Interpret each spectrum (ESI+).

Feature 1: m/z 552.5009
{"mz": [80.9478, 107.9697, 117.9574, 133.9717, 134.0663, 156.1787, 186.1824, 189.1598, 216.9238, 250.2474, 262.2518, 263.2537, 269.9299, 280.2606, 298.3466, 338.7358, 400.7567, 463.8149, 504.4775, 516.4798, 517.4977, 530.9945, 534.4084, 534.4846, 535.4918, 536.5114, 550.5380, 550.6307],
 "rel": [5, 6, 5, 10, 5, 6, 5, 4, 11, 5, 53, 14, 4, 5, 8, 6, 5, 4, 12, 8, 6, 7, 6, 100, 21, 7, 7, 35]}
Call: C34H66NO4+; most likely C34H65NO4 as [M+H]+. No structure assigned. tR 765 s.
Annotated peaks: 262.2518 C18H32N+; 298.3466 C20H44N+; 504.4775 C33H62NO2+ (loss of CH4O2); 516.4798 C34H62NO2+ (loss of 2 H2O); 534.4846 C34H64NO3+ (loss of H2O)

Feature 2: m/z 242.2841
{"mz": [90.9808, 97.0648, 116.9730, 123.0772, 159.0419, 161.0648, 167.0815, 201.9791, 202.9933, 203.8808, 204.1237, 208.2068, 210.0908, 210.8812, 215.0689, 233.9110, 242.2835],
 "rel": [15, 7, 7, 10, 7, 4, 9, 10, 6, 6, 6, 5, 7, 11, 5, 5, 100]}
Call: Best ion formula, uncertain: C16H36N+. tR 765 s.

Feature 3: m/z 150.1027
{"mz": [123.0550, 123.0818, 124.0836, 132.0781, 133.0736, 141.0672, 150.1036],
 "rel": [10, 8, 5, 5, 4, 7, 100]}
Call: Best ion formula, uncertain: C8H12N3+. This scan alone may not settle the call. tR 769 s.

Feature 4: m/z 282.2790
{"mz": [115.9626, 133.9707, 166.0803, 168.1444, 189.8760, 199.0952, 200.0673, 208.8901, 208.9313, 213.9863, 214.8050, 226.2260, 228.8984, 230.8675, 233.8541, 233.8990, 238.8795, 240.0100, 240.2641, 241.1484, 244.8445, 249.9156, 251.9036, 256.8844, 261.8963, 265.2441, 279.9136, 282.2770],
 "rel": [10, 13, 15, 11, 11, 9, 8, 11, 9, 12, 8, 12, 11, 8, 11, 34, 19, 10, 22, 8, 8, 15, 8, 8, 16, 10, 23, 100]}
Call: Best ion formula, uncertain: C18H36NO+. Some main peaks are unassigned, so the spectrum may be mixed. tR 756 s.

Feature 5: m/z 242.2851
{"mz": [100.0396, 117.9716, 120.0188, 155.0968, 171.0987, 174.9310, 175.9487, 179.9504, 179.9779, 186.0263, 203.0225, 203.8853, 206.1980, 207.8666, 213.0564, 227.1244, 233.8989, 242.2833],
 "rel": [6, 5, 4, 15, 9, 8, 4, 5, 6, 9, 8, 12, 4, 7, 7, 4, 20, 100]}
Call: Best ion formula, uncertain: C16H36N+. This scan alone may not settle the call. tR 764 s.

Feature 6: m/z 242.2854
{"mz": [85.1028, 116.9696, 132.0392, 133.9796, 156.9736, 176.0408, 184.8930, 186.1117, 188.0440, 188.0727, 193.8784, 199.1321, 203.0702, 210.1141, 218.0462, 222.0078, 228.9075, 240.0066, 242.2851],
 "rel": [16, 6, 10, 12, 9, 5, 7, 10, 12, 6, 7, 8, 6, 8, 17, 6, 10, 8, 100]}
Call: Best ion formula, uncertain: C16H36N+. This scan alone may not settle the call. tR 761 s.

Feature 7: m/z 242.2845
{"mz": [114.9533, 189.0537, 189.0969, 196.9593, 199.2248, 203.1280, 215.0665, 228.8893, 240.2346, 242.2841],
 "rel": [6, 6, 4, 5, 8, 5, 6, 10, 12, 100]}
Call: Best ion formula, uncertain: C16H36N+. tR 756 s.

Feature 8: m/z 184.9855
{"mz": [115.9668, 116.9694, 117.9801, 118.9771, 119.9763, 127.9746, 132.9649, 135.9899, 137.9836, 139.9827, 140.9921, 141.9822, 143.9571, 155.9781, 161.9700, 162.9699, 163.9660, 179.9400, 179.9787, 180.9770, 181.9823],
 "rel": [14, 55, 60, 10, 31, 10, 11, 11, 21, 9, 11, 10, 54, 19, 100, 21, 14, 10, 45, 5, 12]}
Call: Reads as inorganic or metal-containing ion. tR 756 s.

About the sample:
Species: Citrus sinensis
Instrument: maXis 4G
Preparation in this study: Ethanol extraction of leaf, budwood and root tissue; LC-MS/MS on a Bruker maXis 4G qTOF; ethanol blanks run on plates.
Sample metadata: strain: Valencia scion; material: Budwood; health: Sick; disease rating: 4; extract: ethanol; setting: orchard grove; genotype: rootstock Swingle
Project: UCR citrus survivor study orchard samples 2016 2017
